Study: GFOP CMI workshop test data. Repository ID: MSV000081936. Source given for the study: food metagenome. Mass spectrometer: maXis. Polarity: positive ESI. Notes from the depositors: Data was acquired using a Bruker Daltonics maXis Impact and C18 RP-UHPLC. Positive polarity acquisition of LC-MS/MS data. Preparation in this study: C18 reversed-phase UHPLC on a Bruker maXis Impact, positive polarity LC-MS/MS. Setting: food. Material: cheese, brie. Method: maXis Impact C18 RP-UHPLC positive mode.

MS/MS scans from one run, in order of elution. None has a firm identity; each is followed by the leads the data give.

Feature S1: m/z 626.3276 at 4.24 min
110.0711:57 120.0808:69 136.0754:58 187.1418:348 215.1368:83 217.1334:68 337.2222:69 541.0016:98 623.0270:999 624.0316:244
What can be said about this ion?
Low-mass fragments fit 120.0808 C8H10N+.

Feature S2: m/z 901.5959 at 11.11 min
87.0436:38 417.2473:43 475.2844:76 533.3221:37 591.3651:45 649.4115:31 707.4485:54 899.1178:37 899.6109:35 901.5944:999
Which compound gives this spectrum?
Low-mass fragments fit 87.0436 C4H7O2+.

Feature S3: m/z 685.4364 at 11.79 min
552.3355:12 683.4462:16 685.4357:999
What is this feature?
Best ion formula, uncertain: C42H63NaO4P+. Another ion of the same compound would help confirm this.

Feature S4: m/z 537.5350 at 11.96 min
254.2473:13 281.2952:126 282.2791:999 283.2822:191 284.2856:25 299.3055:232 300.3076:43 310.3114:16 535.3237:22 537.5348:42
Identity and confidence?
[M+H]+ of C34H68N2O2; a weak lead is N-[2-(hexadecanoylamino)ethyl]hexadecanamide, CCCCCCCCCCCCCCCC(=O)NCCNC(=O)CCCCCCCCCCCCCCC or something close to it. Likely class: Fatty Acyls. Confidence 0.68.
Ranked candidates for C34H68N2O2 [M+H]+: 68% N-[2-(hexadecanoylamino)ethyl]hexadecanamide, CCCCCCCCCCCCCCCC(=O)NCCNC(=O)CCCCCCCCCCCCCCC; 32% other
Annotated peaks: 281.2952 C18H37N2+; 282.2791 C18H36NO+; 299.3055 C18H39N2O+; 537.5348 C34H69N2O2+ precursor

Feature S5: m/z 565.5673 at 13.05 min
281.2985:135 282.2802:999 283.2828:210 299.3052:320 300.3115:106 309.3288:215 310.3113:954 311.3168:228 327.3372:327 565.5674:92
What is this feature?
[M+H]+ of C36H72N2O2; probably N-[2-(hexadecanoylamino)ethyl]octadecanamide, CCCCCCCCCCCCCCCCCC(=O)NCCNC(=O)CCCCCCCCCCCCCCC or a near isomer. Likely class: Fatty Acyls. Confidence 0.73.
Ranked candidates for C36H72N2O2 [M+H]+: 73% N-[2-(hexadecanoylamino)ethyl]octadecanamide, CCCCCCCCCCCCCCCCCC(=O)NCCNC(=O)CCCCCCCCCCCCCCC; 27% other
Annotated peaks: 282.2802 C18H36NO+; 299.3052 C18H39N2O+; 310.3113 C20H40NO+; 327.3372 C20H43N2O+; 565.5674 C36H73N2O2+ precursor

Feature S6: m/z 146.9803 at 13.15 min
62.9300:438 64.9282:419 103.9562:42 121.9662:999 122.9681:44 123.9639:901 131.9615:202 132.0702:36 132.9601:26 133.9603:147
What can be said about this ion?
Reads as inorganic or metal-containing ion. Confidence 0.80.

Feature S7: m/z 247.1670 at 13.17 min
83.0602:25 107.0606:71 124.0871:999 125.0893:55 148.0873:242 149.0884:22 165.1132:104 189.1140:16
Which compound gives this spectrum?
Best ion formula, uncertain: C12H19N6+. Confidence 0.74.
Annotated peaks: 107.0606 C6H7N2+; 124.0871 C6H10N3+; 148.0873 C8H10N3+ (C4H9N3 lost); 165.1132 C8H13N4+ (C4H6N2 lost)
